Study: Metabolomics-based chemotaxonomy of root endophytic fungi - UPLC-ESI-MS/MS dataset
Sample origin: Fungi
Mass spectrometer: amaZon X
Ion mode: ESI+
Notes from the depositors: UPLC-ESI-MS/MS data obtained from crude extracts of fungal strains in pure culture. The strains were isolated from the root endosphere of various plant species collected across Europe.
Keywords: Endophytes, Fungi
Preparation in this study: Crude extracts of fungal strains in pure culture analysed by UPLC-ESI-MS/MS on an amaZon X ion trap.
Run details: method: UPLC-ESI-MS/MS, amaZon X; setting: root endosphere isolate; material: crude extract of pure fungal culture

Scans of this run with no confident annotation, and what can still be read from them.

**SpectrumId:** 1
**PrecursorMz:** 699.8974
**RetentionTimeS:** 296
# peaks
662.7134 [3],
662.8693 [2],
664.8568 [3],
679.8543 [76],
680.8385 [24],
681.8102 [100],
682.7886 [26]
Likely inorganic or metal-containing ion.

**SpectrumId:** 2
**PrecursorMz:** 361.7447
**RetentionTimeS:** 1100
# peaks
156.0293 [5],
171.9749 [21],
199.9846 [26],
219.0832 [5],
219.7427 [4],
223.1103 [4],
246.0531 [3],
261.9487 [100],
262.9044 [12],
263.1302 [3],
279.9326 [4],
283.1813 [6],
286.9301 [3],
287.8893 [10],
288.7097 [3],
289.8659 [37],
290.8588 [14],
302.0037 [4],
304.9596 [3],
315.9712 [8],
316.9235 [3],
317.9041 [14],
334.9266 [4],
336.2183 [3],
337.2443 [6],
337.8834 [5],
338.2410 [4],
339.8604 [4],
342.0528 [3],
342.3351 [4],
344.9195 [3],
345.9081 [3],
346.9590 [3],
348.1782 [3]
Likely inorganic or metal-containing ion.

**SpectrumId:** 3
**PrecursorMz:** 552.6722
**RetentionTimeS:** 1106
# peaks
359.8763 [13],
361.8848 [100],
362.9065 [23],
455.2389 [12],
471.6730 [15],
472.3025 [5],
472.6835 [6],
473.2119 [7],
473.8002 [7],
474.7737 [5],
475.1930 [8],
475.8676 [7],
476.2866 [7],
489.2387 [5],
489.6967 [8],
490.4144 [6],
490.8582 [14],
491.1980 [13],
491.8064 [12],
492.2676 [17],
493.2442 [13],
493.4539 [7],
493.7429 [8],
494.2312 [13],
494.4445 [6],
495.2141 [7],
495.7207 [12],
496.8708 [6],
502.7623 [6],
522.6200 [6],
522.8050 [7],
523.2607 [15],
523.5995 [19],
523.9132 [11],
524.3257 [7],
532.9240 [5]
Likely inorganic or metal-containing ion.
